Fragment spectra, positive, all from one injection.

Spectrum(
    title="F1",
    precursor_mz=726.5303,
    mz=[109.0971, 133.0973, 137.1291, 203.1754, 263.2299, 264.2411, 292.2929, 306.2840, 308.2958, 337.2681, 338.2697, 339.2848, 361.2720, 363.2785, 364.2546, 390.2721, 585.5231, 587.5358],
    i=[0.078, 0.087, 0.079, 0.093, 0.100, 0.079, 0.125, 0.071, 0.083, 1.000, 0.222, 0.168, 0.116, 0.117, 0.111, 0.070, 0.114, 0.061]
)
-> Tentative composition C41H75NO7P+. What was isolated is the M+2 isotope of that ion. Eluted at 13.5 min.

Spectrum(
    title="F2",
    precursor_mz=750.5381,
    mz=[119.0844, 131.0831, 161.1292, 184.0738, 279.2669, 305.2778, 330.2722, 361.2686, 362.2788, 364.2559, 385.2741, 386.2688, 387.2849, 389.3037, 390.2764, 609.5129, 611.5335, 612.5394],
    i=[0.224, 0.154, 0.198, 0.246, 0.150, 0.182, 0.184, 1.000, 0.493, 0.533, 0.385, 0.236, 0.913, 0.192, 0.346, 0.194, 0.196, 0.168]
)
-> Tentative composition C43H77NO7P+. Eluted at 13.4 min.

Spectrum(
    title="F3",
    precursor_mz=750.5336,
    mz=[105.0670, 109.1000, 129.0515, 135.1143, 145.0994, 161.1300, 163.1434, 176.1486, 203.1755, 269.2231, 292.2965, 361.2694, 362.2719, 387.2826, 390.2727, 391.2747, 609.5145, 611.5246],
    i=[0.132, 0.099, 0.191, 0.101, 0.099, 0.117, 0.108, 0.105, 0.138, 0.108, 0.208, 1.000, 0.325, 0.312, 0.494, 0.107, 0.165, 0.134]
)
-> Losses from the precursor: C2H8NO4P to 609.5145. Small ions: 163.1434 C7H19N2O2+, 109.1000 C8H13+. Formula: undetermined. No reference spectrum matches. Eluted at 13.5 min.

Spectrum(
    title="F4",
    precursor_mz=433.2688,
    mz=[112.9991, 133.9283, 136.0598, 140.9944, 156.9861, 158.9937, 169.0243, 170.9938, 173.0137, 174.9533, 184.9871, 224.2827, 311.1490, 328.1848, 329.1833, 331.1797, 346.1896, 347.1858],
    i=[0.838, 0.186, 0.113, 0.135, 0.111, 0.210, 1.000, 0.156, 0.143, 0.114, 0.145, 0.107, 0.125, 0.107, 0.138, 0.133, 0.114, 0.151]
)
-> Tentative composition C22H42O6P+. A better scan would help confirm this. Some main peaks are unassigned, so the spectrum may be mixed. Eluted at 11.2 min.

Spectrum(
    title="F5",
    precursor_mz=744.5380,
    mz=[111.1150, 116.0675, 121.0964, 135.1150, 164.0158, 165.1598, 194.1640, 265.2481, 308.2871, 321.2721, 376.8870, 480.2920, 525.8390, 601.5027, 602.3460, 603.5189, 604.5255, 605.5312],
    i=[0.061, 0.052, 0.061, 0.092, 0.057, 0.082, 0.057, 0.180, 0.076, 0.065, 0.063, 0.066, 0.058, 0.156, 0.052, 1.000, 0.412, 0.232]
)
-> Losses from the precursor: C2H8NO4P to 603.5189. Small ions: 121.0964 C4H13N2O2+. Formula: undetermined. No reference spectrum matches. Eluted at 13.7 min.

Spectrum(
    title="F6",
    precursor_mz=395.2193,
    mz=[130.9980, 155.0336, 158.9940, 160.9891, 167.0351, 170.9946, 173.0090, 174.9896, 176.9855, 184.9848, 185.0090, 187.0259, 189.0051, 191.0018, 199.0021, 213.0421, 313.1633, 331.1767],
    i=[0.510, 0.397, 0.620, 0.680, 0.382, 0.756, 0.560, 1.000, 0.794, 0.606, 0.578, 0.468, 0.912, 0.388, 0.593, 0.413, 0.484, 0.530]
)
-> Small ions: 155.0336 C7H7O4+. Formula: undetermined. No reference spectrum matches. Eluted at 11.3 min.

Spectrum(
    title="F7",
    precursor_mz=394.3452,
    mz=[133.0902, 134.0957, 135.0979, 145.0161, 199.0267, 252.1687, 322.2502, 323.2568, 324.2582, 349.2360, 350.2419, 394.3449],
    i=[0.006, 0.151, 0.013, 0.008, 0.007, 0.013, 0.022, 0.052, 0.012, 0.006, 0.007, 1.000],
    ann=["", "C9H12N+", "", "", "", "", "C23H32N+ (loss of C5H12)", "", "", "", "", "C28H44N+ precursor"]
)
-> Likely formula C28H43N ([M+H]+, ion C28H44N+). Class: Benzene and substituted derivatives. A better scan would help confirm this. Eluted at 13.4 min.
Chance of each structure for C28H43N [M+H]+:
DODPA, CC(C)(C)CC(C)(C)c1ccc(Nc2ccc(C(C)(C)CC(C)(C)C)cc2)cc1 (0.30)
CCCCCC(C)(C)c1ccc(Nc2ccc(C(C)(C)CCCCC)cc2)cc1 (0.11)
CCC(C)(C)C(C)(C)c1ccc(Nc2ccc(C(C)(C)C(C)(C)CC)cc2)cc1 (0.04)
something else (0.55)

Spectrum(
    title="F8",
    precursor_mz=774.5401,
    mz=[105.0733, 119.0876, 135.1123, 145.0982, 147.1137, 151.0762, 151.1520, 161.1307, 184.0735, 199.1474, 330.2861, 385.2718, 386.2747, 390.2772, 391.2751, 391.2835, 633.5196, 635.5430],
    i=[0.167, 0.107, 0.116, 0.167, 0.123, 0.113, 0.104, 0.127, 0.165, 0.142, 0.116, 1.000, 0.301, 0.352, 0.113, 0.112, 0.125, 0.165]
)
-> The ion is C45H77NO7P+. Eluted at 13.3 min.

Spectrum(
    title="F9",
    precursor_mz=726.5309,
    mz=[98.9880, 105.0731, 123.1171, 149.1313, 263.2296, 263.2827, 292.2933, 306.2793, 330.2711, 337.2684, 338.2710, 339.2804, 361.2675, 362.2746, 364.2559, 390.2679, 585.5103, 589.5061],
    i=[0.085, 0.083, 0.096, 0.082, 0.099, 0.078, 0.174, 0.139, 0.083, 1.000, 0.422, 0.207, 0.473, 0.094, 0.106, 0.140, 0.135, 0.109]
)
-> Tentative composition C41H75NO7P+. What was isolated is the M+2 isotope of that ion. Eluted at 13.5 min.

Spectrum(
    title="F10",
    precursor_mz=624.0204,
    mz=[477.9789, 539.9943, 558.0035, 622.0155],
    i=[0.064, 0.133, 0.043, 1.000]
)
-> Likely inorganic or metal-containing ion. Eluted at 13.8 min.

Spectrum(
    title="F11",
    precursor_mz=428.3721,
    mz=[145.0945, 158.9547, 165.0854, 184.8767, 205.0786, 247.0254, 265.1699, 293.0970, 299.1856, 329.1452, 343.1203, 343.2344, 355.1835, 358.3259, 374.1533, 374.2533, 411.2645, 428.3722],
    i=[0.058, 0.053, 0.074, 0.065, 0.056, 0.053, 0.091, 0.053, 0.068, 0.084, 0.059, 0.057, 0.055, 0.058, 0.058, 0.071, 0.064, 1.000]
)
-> Tentative composition C25H50NO4+. A better scan would help confirm this. Eluted at 14.3 min.

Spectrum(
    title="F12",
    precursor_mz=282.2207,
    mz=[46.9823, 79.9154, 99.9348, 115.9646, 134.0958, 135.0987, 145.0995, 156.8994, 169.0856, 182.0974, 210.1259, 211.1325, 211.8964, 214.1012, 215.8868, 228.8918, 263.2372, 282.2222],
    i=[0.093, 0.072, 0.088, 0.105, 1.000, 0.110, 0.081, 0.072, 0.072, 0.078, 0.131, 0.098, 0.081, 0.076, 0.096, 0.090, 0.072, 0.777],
    ann=["", "", "", "", "C9H12N+", "", "", "", "", "", "C15H16N+ (loss of C5H12)", "", "", "", "", "", "", "C20H28N+ precursor"]
)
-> Likely formula C20H27N ([M+H]+, ion C20H28N+). Eluted at 11.4 min.

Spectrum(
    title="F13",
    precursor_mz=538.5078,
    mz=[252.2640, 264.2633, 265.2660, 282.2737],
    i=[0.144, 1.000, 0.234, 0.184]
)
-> Tentative composition C34H66NO3+. What was isolated is the M+2 isotope of that ion. Eluted at 13.6 min.

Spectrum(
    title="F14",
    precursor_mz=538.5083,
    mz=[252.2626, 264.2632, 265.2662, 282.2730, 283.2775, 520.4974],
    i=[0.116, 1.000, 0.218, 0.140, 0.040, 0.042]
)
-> Tentative composition C34H66NO3+. What was isolated is the M+2 isotope of that ion. Eluted at 13.7 min.

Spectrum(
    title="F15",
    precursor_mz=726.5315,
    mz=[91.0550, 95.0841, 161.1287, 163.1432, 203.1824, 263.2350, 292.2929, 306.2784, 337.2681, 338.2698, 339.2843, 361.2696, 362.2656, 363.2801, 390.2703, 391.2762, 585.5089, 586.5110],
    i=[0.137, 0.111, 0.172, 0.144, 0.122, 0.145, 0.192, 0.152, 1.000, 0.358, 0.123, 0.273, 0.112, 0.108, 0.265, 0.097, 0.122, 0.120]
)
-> Tentative composition C41H75NO7P+. What was isolated is the M+2 isotope of that ion. Eluted at 13.5 min.

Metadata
Species: Homo sapiens
Acquired on: maXis
Sample: material: gastrointestinal mucosal biopsy or stool; method: aqueous extract, maXis
Title: Human dataset
Accession: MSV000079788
